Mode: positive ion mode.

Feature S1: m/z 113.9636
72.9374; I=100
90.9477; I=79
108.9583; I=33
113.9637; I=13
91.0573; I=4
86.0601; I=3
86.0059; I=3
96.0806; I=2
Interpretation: Likely iron adduct ion: FeC2H4NO+. RT = 6.9 min

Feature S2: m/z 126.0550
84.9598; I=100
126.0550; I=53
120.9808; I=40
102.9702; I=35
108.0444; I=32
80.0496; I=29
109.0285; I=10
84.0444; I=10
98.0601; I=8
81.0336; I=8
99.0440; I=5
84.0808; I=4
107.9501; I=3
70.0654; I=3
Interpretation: Likely formula C6H7NO2 ([M+H]+, ion C6H8NO2+). Much of the strong signal is not assigned to this ion. RT = 7.1 min

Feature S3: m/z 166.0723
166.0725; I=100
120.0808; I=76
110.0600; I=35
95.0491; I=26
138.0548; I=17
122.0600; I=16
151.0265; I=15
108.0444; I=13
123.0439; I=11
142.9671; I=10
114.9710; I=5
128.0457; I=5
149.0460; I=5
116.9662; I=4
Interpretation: Likely formula C6H7N5O ([M+H]+, ion C6H8N5O+). RT = 7.0 min

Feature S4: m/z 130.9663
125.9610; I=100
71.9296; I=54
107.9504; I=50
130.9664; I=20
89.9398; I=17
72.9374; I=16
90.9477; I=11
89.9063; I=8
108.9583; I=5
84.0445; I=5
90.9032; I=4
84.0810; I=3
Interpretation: Likely inorganic or metal-containing ion. RT = 6.7 min

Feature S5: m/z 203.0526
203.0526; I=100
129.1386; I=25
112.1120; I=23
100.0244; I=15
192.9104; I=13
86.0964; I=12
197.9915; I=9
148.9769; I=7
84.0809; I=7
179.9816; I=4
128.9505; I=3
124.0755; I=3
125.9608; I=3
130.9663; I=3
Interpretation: No confident match or formula. RT = 6.9 min

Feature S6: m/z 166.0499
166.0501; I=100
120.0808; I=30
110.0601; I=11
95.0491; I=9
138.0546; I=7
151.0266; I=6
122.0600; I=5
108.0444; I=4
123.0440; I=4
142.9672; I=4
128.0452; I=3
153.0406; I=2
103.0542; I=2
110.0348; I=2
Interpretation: Likely formula C8H7NO3 ([M+H]+, ion C8H8NO3+). RT = 7.0 min.
Annotated peaks: m/z 166.0501 C8H8NO3+ (precursor); m/z 151.0266 C7H5NO3+•; m/z 138.0546 C7H8NO2+ (loss of CO); m/z 123.0440 C7H7O2+ (loss of HNCO); m/z 122.0600 C7H8NO+ (loss of CO2); m/z 110.0601 C6H8NO+ (loss of C2O2); m/z 108.0444 C6H6NO+ (loss of C2H2O2); m/z 95.0491 C6H7O+ (loss of C2HNO2)
Possible structures for C8H7NO3 [M+H]+ (probability): Coixol, COc1ccc2nc(O)oc2c1 0.45; 5-methoxy-3H-1,3-benzoxazol-2-one, COc1ccc2oc(=O)[nH]c2c1 0.11; none of these 0.44

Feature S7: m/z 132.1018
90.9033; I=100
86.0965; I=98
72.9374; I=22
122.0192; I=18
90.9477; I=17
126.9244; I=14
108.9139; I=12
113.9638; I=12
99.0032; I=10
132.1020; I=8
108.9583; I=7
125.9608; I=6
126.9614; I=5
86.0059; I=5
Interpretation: Composition C6H14NO2+; not identified further. May be an in-source fragment. Much of the strong signal is not assigned to this ion. RT = 6.7 min

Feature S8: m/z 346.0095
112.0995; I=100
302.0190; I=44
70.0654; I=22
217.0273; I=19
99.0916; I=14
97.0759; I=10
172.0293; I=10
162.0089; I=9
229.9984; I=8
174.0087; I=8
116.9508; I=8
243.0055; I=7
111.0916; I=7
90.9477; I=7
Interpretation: Precursor loses CO2 to 302.0190. By mass alone: 111.0916 C6H11N2+, 99.0916 C5H11N2+, 97.0759 C5H9N2+, 70.0654 C4H8N+. Often a marker: 70.0654 (proline immonium); isomers are possible. RT = 7.0 min

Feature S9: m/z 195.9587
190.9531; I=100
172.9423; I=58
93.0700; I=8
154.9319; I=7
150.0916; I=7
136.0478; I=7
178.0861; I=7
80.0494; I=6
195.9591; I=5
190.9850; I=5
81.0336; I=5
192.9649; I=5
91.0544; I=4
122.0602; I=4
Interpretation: Unassigned. RT = 7.0 min

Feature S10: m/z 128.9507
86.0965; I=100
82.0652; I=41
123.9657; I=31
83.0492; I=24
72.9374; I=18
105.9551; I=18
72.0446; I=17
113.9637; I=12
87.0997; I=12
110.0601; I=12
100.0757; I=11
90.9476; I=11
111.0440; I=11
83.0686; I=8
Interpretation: Unknown. RT = 6.8 min

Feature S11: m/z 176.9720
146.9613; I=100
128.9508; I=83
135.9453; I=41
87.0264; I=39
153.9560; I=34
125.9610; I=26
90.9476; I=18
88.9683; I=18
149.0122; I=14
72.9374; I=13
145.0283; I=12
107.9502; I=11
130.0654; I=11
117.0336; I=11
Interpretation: Likely inorganic or metal-containing ion. RT = 6.9 min

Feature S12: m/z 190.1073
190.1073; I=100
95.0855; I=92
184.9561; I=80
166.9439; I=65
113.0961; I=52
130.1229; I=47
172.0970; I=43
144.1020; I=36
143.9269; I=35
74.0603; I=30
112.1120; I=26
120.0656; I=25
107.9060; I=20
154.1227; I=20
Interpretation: Best ion formula, uncertain: C8H16NO4+. RT = 6.7 min.
Annotated peaks: m/z 190.1073 C8H16NO4+ (precursor); m/z 172.0970 C8H14NO3+ (loss of H2O); m/z 144.1020 C7H14NO2+ (loss of CH2O2); m/z 120.0656 C4H10NO3+ (loss of C4H6O); m/z 113.0961 C7H13O+ (loss of CH3NO3); m/z 112.1120 C7H14N+ (loss of CH2O4); m/z 95.0855 C7H11+ (loss of CH5NO4); m/z 74.0603 C3H8NO+

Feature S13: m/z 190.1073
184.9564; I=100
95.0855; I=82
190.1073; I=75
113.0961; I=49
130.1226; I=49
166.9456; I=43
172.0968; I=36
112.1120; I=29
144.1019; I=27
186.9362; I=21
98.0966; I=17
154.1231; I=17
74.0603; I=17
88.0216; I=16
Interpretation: Best ion formula, uncertain: C8H16NO4+. RT = 7.1 min.
Annotated peaks: m/z 190.1073 C8H16NO4+ (precursor); m/z 172.0968 C8H14NO3+ (loss of H2O); m/z 144.1019 C7H14NO2+ (loss of CH2O2); m/z 113.0961 C7H13O+ (loss of CH3NO3); m/z 112.1120 C7H14N+ (loss of CH2O4); m/z 98.0966 C6H12N+ (loss of C2H4O4); m/z 95.0855 C7H11+ (loss of CH5NO4); m/z 74.0603 C3H8NO+

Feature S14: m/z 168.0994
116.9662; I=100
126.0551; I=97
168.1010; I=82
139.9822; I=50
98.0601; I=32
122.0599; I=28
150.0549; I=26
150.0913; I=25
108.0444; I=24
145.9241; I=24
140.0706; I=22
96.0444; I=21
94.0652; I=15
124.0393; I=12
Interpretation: Composition C7H15NNaO2+; not identified further. This ion alone may not settle the call. Much of the strong signal is not assigned to this ion. RT = 6.7 min

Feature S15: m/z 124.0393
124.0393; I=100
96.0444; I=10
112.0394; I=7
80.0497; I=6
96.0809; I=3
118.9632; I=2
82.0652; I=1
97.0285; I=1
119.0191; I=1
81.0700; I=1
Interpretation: Likely formula C6H5NO2 ([M+H]+, ion C6H6NO2+). RT = 7.0 min.
Annotated peaks: m/z 124.0393 C6H6NO2+ (precursor); m/z 97.0285 C5H5O2+ (loss of HCN); m/z 96.0444 C5H6NO+ (loss of CO); m/z 80.0497 C5H6N+ (loss of CO2)

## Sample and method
Organism: Penicillium
Instrument: Q Exactive
Study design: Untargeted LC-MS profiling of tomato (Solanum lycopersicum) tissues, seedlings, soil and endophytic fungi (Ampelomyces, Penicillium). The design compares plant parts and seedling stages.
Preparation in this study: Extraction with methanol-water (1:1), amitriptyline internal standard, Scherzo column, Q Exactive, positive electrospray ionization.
Sample: material: fungal Filtrate; method: Scherzo column, positive ESI, Q Exactive; extract: methanol-water (1:1)
Dataset: Tomato Endophyte Positive Mode
Keywords: Tomato, Endophyte
